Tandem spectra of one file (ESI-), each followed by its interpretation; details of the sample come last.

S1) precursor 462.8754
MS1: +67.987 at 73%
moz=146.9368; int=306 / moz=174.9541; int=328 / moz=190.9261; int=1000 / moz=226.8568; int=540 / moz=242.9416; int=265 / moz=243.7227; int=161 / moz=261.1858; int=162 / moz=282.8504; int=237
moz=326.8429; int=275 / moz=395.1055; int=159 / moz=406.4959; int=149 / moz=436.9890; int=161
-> Reads as inorganic or metal-containing ion. Estimated probability 0.80. Eluted at 7.8 min. Energy setting: 25.

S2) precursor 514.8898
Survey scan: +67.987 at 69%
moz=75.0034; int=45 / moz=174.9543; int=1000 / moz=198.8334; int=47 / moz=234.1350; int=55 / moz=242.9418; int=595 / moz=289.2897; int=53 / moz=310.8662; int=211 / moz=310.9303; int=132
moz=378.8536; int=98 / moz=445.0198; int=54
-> Reads as inorganic or metal-containing ion. Estimated probability 0.80. Eluted at 7.8 min. Energy setting: 25.

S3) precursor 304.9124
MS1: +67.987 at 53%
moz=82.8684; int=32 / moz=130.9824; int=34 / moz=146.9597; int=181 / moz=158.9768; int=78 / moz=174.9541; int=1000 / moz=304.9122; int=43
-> Reads as inorganic or metal-containing ion. This scan alone may not settle the call. Estimated probability 0.78. Eluted at 7.9 min. Energy setting: 25.

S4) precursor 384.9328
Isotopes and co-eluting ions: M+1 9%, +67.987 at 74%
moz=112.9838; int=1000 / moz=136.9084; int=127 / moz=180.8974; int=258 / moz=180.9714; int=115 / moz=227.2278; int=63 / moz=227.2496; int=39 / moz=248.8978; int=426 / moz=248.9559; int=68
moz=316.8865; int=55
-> Reads as inorganic or metal-containing ion. Estimated probability 0.80. Eluted at 7.8 min. Energy setting: 25.

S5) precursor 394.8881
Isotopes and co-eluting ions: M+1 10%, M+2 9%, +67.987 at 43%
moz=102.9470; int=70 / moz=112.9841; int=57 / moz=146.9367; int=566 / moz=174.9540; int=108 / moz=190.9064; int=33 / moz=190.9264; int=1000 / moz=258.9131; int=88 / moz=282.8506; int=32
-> Reads as inorganic or metal-containing ion. Estimated probability 0.80. Eluted at 7.8 min. Energy setting: 25.

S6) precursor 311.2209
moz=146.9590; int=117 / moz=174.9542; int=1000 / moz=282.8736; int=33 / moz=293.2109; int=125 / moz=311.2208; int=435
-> Tentative composition C18H31O4-. Much of the strong signal is not assigned to this ion. The spectrum may be mixed. Eluted at 7.9 min. Energy setting: 25.

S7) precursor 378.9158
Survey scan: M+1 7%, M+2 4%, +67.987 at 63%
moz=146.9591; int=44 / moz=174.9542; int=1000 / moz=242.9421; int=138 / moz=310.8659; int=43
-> Reads as inorganic or metal-containing ion. Estimated probability 0.80. Eluted at 7.8 min. Energy setting: 25.

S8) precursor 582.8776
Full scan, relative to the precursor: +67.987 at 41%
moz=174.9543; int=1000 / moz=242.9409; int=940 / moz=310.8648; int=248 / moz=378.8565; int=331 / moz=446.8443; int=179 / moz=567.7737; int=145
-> Reads as inorganic or metal-containing ion. Estimated probability 0.80. Eluted at 7.9 min. Energy setting: 25.

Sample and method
Species: Mus musculus
Mass spectrometer: Thermo Q Exactive Plus Orbitrap
Treatment: high-fat diet
Material: liver
Genotype: LBP overexpression knock-in (LBP KI/KI)
Time: 16 weeks
Method: negative mode, reversed phase C18
Sample: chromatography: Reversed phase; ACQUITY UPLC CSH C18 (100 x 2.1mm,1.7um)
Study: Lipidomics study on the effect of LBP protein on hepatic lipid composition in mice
